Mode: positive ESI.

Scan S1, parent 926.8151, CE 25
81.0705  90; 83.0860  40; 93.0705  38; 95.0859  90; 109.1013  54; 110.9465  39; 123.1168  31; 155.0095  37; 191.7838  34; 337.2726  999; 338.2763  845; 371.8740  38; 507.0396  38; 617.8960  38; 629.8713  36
The ion is C59H108NO6+. This scan alone may not settle the call. Observed at 5.3 min.

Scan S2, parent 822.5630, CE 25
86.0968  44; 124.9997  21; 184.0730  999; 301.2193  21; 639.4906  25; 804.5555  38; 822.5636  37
Likely formula C46H80NO9P ([M+H]+, ion C46H81NO9P+). Observed at 5.3 min.
Annotated peaks: 86.0968 C5H12N+ | 184.0730 C5H15NO4P+ | 822.5636 C46H81NO9P+ precursor

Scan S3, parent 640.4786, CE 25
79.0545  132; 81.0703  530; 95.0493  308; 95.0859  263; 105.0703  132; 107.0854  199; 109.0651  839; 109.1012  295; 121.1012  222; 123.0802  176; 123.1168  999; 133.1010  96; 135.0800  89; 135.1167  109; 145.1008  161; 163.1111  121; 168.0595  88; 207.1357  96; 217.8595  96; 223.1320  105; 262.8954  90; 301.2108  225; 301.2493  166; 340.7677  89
Likely formula C36H62O8 ([M+NH4]+, ion C36H66NO8+). Observed at 5.2 min.
Annotated peaks: 79.0545 C6H7+ | 81.0703 C6H9+ | 95.0493 C6H7O+ | 95.0859 C7H11+ | 105.0703 C8H9+ | 107.0854 C8H11+ | 109.0651 C7H9O+ | 109.1012 C8H13+ | 121.1012 C9H13+ | 123.0802 C8H11O+ | 123.1168 C9H15+ | 133.1010 C10H13+ | 135.0800 C9H11O+ | 135.1167 C10H15+ | 145.1008 C11H13+ | 163.1111 C11H15O+

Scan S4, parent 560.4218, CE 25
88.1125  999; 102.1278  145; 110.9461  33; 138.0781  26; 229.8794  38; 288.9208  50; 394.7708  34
Small ions: 102.1278 C6H16N+, 88.1125 C5H14N+. No confident formula. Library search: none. Observed at 5.3 min.

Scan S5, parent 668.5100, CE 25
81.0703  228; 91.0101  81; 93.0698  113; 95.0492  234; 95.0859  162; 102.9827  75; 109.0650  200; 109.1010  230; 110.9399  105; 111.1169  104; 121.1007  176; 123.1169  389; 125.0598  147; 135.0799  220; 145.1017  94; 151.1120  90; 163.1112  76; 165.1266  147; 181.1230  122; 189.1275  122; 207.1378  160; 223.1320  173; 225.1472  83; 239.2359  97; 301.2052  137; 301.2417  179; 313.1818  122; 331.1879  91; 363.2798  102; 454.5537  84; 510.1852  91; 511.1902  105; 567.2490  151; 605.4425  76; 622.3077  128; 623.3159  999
Small ions: 151.1120 C10H15O+, 145.1017 C11H13+, 125.0598 C7H9O2+, 123.1169 C9H15+, 121.1007 C9H13+, 111.1169 C8H15+, 109.1010 C8H13+, 109.0650 C7H9O+, 95.0859 C7H11+, 93.0698 C7H9+, 81.0703 C6H9+. No confident formula. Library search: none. Observed at 5.2 min.

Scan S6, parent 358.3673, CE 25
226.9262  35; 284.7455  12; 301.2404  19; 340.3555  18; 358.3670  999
Best ion formula, uncertain: C22H48NO2+. Observed at 5.3 min.

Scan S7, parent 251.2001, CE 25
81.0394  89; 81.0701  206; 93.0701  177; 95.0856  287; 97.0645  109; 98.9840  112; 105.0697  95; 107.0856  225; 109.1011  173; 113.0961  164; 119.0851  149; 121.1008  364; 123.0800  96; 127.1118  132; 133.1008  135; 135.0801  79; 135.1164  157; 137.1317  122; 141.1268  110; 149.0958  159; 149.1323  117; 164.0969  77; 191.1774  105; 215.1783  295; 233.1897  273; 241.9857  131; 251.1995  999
Precursor loses H2O to 233.1897. Small ions: 149.1323 C11H17+, 135.1164 C10H15+, 133.1008 C10H13+, 127.1118 C8H15O+, 121.1008 C9H13+, 119.0851 C9H11+, 109.1011 C8H13+, 107.0856 C8H11+, 105.0697 C8H9+, 95.0856 C7H11+, 93.0701 C7H9+, 81.0701 C6H9+. No confident formula. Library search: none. Observed at 5.3 min.

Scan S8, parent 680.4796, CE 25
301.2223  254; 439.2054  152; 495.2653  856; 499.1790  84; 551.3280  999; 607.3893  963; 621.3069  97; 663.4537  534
[M+NH4]+ of C42H63O4P; probably Tris(2,4-di-tert-butylphenyl)phosphate, CC(C)(C)c1ccc(OP(=O)(Oc2ccc(C(C)(C)C)cc2C(C)(C)C)Oc2ccc(C(C)(C)C)cc2C(C)(C)C)c(C(C)(C)C)c1 or a near isomer. Class: Organic phosphoric acids and derivatives. Observed at 5.3 min.
Ranked candidates for C42H63O4P [M+NH4]+: Tris(2,4-di-tert-butylphenyl)phosphate, CC(C)(C)c1ccc(OP(=O)(Oc2ccc(C(C)(C)C)cc2C(C)(C)C)Oc2ccc(C(C)(C)C)cc2C(C)(C)C)c(C(C)(C)C)c1 (0.35) | tris(3,5-ditert-butylphenyl) phosphate, CC(C)(C)c1cc(OP(=O)(Oc2cc(C(C)(C)C)cc(C(C)(C)C)c2)Oc2cc(C(C)(C)C)cc(C(C)(C)C)c2)cc(C(C)(C)C)c1 (0.04) | none of these (0.61)
Annotated peaks: 439.2054 C26H32O4P+ | 495.2653 C30H40O4P+ | 551.3280 C34H48O4P+ | 663.4537 C42H64O4P+ (loss of NH3)

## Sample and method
Organism: Mus musculus
Mass spectrometer: Thermo Q Exactive Plus Orbitrap
Material: liver
Method: positive mode, reversed phase C18
Time: 3 h NAC
Genotype: wild type
Treatment: 24 h fasting then N-acetylcysteine
Sample: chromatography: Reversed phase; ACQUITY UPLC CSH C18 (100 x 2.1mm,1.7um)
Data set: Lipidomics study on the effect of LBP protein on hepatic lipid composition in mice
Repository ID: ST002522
